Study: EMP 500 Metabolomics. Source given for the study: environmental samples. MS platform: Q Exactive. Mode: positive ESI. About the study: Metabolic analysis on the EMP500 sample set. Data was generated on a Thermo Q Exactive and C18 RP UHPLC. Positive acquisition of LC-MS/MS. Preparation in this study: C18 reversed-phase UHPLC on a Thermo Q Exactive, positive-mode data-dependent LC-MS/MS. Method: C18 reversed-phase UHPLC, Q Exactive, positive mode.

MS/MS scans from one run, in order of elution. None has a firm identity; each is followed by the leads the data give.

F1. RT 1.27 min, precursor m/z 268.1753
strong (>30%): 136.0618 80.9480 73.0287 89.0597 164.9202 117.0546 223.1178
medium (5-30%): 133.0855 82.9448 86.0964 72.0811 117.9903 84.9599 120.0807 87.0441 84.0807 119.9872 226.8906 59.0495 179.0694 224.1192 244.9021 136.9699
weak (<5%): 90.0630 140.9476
Precursor loses C2H7N to 223.1178. Assigned ions: 223.1178 C9H19O6+, 117.0546 C5H9O3+, 89.0597 C4H9O2+, 73.0287 C3H5O2+. Likely formula C11H22O6 ([M+NH4]+, ion C11H26NO6+). Confidence 0.80.

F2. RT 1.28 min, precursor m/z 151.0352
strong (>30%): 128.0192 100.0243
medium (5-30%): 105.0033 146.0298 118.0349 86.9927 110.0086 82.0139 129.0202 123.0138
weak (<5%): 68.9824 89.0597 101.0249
Likely magnesium adduct ion: MgC5H7N2O2+. Confidence 0.79.

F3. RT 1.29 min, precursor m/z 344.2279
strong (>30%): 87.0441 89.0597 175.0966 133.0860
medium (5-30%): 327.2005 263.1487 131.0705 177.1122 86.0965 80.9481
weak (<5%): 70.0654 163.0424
Precursor loses NH3 to 327.2005. [M+NH4]+ of C14H30O8, probably heptaethylene glycol, OCCOCCOCCOCCOCCOCCOCCO. Likely class: Organooxygen compounds. Confidence 0.85.
Candidates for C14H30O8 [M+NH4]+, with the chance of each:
heptaethylene glycol, OCCOCCOCCOCCOCCOCCOCCO: 0.85
not listed: 0.15

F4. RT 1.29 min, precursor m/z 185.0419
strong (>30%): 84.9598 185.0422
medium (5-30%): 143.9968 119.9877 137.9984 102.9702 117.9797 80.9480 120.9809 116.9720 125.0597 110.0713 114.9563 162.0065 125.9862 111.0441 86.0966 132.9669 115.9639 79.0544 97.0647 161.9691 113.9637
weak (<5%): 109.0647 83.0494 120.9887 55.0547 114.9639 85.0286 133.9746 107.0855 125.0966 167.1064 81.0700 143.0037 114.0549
Best ion formula, uncertain: C6H10NaO5+. This scan alone may not settle the call. Some main peaks are unassigned, so the spectrum may be mixed.

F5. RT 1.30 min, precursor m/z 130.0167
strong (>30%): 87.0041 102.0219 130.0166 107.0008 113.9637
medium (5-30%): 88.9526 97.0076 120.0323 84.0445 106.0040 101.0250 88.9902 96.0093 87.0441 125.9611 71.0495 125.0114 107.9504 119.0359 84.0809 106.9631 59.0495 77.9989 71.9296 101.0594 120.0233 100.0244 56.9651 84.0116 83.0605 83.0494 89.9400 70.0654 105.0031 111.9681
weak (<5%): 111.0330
Precursor loses CO to 102.0219. Small ions: 83.0494 C5H7O+. Formula: undetermined. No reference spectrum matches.

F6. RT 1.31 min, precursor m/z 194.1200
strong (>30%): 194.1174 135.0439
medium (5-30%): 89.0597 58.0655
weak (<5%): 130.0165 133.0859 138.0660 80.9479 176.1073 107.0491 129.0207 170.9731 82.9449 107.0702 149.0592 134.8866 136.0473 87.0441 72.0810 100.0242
Likely formula C11H15NO2 ([M+H]+, ion C11H16NO2+). Confidence 0.81.
Candidates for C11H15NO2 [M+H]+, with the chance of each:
Butyl 4-aminobenzoate, CCCCOC(=O)c1ccc(N)cc1: 0.20
pentyl pyridine-4-carboxylate, CCCCCOC(=O)c1ccncc1: 0.04
not listed: 0.76

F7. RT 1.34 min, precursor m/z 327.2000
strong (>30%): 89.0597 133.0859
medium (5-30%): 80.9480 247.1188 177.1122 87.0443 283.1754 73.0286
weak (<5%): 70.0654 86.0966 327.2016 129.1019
Assigned ions: 283.1754 C12H27O7+, 177.1122 C8H17O4+, 89.0597 C4H9O2+, 87.0443 C4H7O2+. [M+H]+ of C14H30O8, probably heptaethylene glycol, OCCOCCOCCOCCOCCOCCOCCO. Likely class: Organooxygen compounds. Confidence 0.72.
Candidates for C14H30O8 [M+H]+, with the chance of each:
heptaethylene glycol, OCCOCCOCCOCCOCCOCCOCCO: 0.72
not listed: 0.28

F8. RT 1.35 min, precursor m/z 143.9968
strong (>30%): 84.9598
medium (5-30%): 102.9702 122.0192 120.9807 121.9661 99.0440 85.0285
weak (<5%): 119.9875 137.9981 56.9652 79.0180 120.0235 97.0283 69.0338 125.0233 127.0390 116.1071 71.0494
Reads as inorganic or metal-containing ion. Confidence 0.80.

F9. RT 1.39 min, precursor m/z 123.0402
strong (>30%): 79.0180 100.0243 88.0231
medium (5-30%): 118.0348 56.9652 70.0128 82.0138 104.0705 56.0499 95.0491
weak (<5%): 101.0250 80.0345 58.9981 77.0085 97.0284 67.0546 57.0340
Small ions: 56.0499 C3H6N+. Formula: undetermined. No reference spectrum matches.

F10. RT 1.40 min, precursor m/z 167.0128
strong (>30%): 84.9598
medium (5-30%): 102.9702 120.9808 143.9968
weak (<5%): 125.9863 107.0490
Reads as inorganic or metal-containing ion. Confidence 0.80.

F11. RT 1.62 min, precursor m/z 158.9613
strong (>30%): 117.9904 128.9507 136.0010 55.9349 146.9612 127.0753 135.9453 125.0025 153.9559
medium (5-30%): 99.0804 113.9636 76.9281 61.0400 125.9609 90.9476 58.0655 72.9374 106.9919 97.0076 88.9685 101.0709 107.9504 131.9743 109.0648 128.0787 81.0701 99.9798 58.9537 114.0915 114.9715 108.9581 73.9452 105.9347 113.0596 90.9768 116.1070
Reads as inorganic or metal-containing ion. Confidence 0.80.

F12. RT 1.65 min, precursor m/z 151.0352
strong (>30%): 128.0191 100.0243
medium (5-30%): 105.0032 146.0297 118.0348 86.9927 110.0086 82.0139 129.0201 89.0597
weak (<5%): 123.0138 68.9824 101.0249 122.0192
Likely magnesium adduct ion: MgC5H7N2O2+. Confidence 0.79.

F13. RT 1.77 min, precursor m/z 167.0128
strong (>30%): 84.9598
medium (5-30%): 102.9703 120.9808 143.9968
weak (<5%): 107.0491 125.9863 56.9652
Reads as inorganic or metal-containing ion. Confidence 0.80.

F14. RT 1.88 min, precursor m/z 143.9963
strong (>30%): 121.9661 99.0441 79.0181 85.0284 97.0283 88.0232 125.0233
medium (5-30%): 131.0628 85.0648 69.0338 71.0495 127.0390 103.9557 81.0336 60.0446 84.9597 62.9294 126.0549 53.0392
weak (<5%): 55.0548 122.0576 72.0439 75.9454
Small ions: 97.0283 C5H5O2+, 81.0336 C5H5O+, 79.0181 C5H3O+, 69.0338 C4H5O+. Formula: undetermined. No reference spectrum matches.

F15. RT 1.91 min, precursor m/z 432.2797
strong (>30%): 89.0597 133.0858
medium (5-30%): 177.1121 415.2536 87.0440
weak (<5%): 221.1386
Precursor loses NH3 to 415.2536. Main product ions: 415.2536 C18H39O10+, 177.1121 C8H17O4+, 89.0597 C4H9O2+, 87.0440 C4H7O2+. [M+NH4]+ of C18H38O10, probably Nonaethylene glycol, OCCOCCOCCOCCOCCOCCOCCOCCOCCO. Likely class: Organooxygen compounds. Confidence 0.88.
Candidates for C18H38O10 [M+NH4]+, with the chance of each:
Nonaethylene glycol, OCCOCCOCCOCCOCCOCCOCCOCCOCCO: 0.88
not listed: 0.12

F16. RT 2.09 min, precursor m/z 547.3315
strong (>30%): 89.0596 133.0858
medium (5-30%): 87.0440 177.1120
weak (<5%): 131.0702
Main product ions: 177.1120 C8H17O4+, 89.0596 C4H9O2+, 87.0440 C4H7O2+. [M+H]+ of C24H50O13, probably dodecaethylene glycol, OCCOCCOCCOCCOCCOCCOCCOCCOCCOCCOCCOCCO. Likely class: Organooxygen compounds. Confidence 0.84.
Candidates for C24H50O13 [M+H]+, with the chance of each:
dodecaethylene glycol, OCCOCCOCCOCCOCCOCCOCCOCCOCCOCCOCCOCCO: 0.84
not listed: 0.16
